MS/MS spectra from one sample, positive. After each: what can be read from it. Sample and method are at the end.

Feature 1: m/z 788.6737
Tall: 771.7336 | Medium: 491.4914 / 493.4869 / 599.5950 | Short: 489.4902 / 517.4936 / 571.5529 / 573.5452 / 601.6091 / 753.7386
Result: Tentative composition C49H90NO6+. RT = 1537 s

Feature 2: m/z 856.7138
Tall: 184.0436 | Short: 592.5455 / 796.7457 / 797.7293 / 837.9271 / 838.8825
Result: Ion formula C50H99NO7P+; adduct and structure open. This scan alone may not settle the call. Estimated probability 0.96. RT = 1485 s

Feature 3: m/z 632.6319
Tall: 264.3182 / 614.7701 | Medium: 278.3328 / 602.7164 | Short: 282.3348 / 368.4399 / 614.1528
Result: Ion formula C42H82NO2+; adduct and structure open. This scan alone may not settle the call. Much of the strong signal is not assigned to this ion. RT = 1513 s

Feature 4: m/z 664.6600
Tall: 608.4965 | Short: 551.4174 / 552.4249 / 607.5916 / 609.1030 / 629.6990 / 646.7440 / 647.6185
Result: Tentative composition C43H86NO3+. This scan alone may not settle the call. Much of the strong signal is not assigned to this ion. RT = 1538 s

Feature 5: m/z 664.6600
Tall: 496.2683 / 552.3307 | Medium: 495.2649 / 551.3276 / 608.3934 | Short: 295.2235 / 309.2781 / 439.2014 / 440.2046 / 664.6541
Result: Tentative composition C43H86NO3+. Much of the strong signal is not assigned to this ion. RT = 1549 s

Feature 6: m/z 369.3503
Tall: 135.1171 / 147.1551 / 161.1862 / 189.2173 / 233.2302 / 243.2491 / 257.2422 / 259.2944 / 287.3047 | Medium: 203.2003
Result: Ion formula C27H45+; adduct and structure open. This scan alone may not settle the call. Much of the strong signal is not assigned to this ion. RT = 1549 s

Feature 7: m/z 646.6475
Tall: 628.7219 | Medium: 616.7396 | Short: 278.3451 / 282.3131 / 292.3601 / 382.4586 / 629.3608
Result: Likely inorganic or metal-containing ion. Estimated probability 0.80. RT = 1544 s

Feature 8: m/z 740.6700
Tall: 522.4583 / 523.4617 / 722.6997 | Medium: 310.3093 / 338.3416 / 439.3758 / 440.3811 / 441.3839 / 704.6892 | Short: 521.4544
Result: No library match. Formula: undetermined. RT = 1561 s

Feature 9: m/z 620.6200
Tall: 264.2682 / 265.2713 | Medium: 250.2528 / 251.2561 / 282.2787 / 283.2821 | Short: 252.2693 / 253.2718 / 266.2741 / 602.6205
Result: Tentative composition C41H80NO2+. The selected precursor is its M+2 isotope peak. RT = 1500 s

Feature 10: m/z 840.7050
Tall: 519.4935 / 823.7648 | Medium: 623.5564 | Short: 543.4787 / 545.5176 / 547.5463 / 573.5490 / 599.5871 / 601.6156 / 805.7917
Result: Tentative composition C53H94NO6+. This scan alone may not settle the call. RT = 1564 s

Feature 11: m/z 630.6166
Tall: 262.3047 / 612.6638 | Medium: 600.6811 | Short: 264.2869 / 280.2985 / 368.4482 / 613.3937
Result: Ion formula C42H80NO2+; adduct and structure open. This scan alone may not settle the call. Much of the strong signal is not assigned to this ion. RT = 1480 s

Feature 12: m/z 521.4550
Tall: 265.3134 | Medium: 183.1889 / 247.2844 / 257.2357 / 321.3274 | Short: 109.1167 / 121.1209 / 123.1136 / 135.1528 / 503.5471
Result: Ion formula C33H61O4+; adduct and structure open. This scan alone may not settle the call. RT = 1560 s

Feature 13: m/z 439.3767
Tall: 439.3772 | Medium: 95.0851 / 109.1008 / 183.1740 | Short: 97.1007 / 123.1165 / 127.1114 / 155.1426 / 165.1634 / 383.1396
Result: Tentative composition C27H51O4+. Class: Glycerolipids. Estimated probability 0.80. RT = 1562 s.
Fragment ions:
- 95.0851: C7H11+
- 97.1007: C7H13+
- 109.1008: C8H13+
- 123.1165: C9H15+
- 127.1114: C8H15O+
- 155.1426: C10H19O+
- 165.1634: C12H21+
- 183.1740: C12H23O+
- 439.3772: C27H51O4+ precursor

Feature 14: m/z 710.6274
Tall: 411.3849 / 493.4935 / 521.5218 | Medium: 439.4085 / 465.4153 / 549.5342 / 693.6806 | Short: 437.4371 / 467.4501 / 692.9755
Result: Ion formula C43H84NO6+; adduct and structure open. This scan alone may not settle the call. RT = 1521 s

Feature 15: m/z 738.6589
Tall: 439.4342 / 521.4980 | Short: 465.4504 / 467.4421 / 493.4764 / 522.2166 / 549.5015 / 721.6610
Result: Tentative composition C45H88NO6+. This scan alone may not settle the call. RT = 1559 s

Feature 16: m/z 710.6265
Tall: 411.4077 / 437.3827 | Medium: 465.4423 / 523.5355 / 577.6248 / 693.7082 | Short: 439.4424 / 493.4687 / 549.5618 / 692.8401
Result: Tentative composition C43H84NO6+. This scan alone may not settle the call. RT = 1529 s

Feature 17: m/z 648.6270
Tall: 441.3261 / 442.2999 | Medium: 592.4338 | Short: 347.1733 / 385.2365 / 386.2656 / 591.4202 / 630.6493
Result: Tentative composition C42H82NO3+. This scan alone may not settle the call. RT = 1481 s

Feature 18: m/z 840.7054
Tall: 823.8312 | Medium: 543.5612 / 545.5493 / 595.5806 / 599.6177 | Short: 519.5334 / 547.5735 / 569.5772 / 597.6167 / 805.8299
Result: Tentative composition C53H94NO6+. This scan alone may not settle the call. RT = 1556 s

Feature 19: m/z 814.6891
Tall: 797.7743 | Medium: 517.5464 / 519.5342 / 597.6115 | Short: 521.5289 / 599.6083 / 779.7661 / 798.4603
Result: Ion formula C51H92NO6+; adduct and structure open. This scan alone may not settle the call. Much of the strong signal is not assigned to this ion. RT = 1543 s

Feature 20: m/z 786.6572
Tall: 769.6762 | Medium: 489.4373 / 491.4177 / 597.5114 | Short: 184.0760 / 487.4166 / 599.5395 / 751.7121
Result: Ion formula C49H88NO6+; adduct and structure open. This scan alone may not settle the call. Much of the strong signal is not assigned to this ion. RT = 1506 s

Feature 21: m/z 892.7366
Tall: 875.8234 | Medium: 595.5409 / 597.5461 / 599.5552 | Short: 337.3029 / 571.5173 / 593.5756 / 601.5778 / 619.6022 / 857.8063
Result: Tentative composition C57H98NO6+. Much of the strong signal is not assigned to this ion. RT = 1570 s

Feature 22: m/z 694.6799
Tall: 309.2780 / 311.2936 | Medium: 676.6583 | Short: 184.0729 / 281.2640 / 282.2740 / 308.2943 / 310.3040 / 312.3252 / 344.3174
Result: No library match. Ranked ion formulas (unconfirmed): C43H88N3O3+ 0.40. RT = 1500 s

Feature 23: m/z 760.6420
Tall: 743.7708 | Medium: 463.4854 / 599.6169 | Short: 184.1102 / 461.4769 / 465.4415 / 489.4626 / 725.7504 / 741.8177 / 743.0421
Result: Ion formula C47H86NO6+; adduct and structure open. This scan alone may not settle the call. Much of the strong signal is not assigned to this ion. RT = 1496 s

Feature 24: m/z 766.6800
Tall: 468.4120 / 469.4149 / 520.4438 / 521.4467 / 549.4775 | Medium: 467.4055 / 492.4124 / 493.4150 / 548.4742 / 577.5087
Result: Ion formula C47H90NO6+; adduct and structure open. The selected precursor is its M+2 isotope peak. RT = 1568 s

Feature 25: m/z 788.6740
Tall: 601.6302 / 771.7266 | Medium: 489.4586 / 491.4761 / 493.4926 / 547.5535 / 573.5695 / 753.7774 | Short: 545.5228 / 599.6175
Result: Tentative composition C49H90NO6+. This scan alone may not settle the call. Much of the strong signal is not assigned to this ion. RT = 1548 s

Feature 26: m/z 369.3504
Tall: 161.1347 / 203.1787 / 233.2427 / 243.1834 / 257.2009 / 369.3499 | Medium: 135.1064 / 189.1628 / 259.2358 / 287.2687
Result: Ion formula C27H45+; adduct and structure open. This scan alone may not settle the call. Much of the strong signal is not assigned to this ion. RT = 1535 s

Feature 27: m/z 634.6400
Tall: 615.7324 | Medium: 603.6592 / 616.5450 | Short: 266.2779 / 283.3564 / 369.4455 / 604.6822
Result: Likely inorganic or metal-containing ion. Estimated probability 0.80. RT = 1521 s

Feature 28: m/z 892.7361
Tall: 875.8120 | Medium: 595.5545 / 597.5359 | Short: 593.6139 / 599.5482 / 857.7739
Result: Tentative composition C57H98NO6+. Much of the strong signal is not assigned to this ion. RT = 1561 s

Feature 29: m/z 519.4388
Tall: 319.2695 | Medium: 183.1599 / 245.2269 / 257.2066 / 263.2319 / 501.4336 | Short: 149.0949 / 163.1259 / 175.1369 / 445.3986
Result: Ion formula C33H59O4+; adduct and structure open. This scan alone may not settle the call. RT = 1525 s

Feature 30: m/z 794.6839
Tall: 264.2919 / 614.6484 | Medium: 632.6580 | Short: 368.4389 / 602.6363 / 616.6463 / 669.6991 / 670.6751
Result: Ion formula C48H92NO7+; adduct and structure open. This scan alone may not settle the call. RT = 1477 s

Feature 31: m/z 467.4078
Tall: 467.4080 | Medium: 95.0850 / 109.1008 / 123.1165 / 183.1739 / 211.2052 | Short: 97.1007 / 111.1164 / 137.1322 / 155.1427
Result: Tentative composition C29H55O4+. Estimated probability 0.66. RT = 1515 s.
Fragment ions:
- 95.0850: C7H11+
- 97.1007: C7H13+
- 109.1008: C8H13+
- 111.1164: C8H15+
- 123.1165: C9H15+
- 137.1322: C10H17+
- 155.1427: C10H19O+
- 183.1739: C12H23O+
- 211.2052: C14H27O+
- 467.4080: C29H55O4+ precursor

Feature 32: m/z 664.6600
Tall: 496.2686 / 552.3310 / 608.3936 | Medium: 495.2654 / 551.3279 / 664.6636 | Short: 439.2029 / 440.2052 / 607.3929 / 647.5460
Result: Tentative composition C43H86NO3+. Much of the strong signal is not assigned to this ion. RT = 1537 s

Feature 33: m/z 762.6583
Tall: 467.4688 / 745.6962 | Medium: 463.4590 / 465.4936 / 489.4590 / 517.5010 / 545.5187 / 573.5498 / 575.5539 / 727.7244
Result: Tentative composition C47H88NO6+. This scan alone may not settle the call. RT = 1540 s

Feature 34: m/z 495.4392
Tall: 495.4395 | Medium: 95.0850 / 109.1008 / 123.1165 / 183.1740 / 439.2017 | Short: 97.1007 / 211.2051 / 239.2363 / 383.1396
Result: Tentative composition C31H59O4+. RT = 1559 s.
Fragment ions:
- 95.0850: C7H11+
- 97.1007: C7H13+
- 109.1008: C8H13+
- 123.1165: C9H15+
- 183.1740: C12H23O+
- 211.2051: C14H27O+
- 239.2363: C16H31O+
- 495.4395: C31H59O4+ precursor

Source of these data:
MS platform: LTQ Velos ETD
Study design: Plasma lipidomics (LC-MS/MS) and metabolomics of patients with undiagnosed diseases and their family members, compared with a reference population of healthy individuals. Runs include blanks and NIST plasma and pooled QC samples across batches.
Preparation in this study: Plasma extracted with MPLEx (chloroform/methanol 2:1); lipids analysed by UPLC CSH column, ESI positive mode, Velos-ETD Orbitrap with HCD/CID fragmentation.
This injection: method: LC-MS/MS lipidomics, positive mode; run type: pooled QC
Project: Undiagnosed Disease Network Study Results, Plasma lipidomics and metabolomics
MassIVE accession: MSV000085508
